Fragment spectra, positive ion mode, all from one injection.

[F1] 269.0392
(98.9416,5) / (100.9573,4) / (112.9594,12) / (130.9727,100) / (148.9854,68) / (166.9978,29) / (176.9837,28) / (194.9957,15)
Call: Reads as inorganic or metal-containing ion. Retention time: 573 s.

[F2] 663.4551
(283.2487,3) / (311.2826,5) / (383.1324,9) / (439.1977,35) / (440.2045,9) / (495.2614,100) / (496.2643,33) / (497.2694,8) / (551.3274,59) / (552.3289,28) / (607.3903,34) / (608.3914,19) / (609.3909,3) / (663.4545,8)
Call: Composition C42H64O4P+; not identified further. A better scan would help confirm this. Retention time: 502 s.

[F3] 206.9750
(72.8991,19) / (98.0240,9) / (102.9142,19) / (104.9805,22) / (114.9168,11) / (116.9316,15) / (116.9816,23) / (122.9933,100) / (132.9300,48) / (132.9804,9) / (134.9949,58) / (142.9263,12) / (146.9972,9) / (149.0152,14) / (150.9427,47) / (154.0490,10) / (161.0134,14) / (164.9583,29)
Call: Reads as inorganic or metal-containing ion. Retention time: 598 s.

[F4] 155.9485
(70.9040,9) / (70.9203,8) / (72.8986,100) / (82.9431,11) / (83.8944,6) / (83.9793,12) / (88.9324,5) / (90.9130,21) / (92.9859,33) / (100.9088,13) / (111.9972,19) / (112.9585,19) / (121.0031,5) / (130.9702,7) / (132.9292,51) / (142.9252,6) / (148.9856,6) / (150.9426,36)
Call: Reads as inorganic or metal-containing ion. Retention time: 574 s.

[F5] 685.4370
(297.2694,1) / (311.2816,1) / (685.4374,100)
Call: Composition C42H63NaO4P+; not identified further. This ion alone may not settle the call. Retention time: 497 s.

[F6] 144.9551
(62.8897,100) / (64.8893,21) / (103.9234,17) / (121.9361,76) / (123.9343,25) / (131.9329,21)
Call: Reads as inorganic or metal-containing ion. Retention time: 555 s.

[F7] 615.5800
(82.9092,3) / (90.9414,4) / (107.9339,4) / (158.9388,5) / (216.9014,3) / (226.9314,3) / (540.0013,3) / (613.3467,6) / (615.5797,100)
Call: Reads as inorganic or metal-containing ion. Retention time: 542 s.

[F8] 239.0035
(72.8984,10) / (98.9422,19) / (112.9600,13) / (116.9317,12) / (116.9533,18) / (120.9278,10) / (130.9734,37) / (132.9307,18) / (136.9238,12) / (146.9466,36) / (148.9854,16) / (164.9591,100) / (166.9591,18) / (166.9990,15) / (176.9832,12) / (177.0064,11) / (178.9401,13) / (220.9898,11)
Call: Reads as inorganic or metal-containing ion. Retention time: 591 s.

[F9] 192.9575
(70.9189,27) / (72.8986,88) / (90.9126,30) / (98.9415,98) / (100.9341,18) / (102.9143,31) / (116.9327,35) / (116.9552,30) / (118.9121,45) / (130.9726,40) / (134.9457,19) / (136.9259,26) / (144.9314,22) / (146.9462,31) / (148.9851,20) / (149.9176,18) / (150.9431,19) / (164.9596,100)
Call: Reads as inorganic or metal-containing ion. Retention time: 572 s.

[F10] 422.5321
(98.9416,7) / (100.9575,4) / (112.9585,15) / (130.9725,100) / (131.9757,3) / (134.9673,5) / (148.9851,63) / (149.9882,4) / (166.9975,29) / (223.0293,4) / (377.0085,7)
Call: Reads as inorganic or metal-containing ion. Retention time: 577 s.

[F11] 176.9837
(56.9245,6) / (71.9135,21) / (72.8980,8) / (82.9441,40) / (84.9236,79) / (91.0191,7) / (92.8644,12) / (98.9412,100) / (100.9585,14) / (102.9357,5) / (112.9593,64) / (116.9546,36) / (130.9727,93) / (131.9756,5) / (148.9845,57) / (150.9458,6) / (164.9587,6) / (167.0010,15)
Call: Reads as inorganic or metal-containing ion. Retention time: 570 s.

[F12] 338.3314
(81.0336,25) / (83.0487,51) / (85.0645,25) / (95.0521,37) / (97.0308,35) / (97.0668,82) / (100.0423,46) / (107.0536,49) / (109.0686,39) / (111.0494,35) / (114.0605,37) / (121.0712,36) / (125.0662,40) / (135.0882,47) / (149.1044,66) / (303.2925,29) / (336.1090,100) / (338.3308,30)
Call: Precursor loses H2O + NH3 to 303.2925. By mass alone: 85.0645 C5H9O+, 83.0487 C5H7O+, 81.0336 C5H5O+. Retention time: 407 s.

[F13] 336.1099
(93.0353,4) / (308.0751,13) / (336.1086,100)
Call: Ion formula probably C17H14N5O3+. A better scan would help confirm this. Retention time: 439 s.

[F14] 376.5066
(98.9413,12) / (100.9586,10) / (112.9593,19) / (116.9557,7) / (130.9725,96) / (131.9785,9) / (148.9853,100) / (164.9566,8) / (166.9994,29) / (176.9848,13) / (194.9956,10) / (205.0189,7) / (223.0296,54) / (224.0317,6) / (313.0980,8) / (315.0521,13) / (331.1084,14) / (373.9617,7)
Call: Reads as inorganic or metal-containing ion. A better scan would help confirm this. Retention time: 575 s.

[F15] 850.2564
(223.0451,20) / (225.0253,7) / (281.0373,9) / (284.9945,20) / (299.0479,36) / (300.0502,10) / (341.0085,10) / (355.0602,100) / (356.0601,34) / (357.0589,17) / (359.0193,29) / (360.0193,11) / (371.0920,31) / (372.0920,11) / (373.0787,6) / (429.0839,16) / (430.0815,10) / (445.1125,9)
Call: Ion formula probably C42H44NO18+. This ion alone may not settle the call. Retention time: 458 s.
Assigned peaks: 223.0451: C7H11O8+; 284.9945: C3H9O15+; 356.0601: C14H14NO10+; 360.0193: C12H10NO12+; 371.0920: C23H15O5+; 372.0920: C15H18NO10+; 429.0839: C24H15NO7+•; 430.0815: C13H20NO15+; 445.1125: C22H21O10+

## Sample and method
MS platform: impact HD
Sample: run type: pooled QC
Study: Human Skin Microbiome Isolates
MassIVE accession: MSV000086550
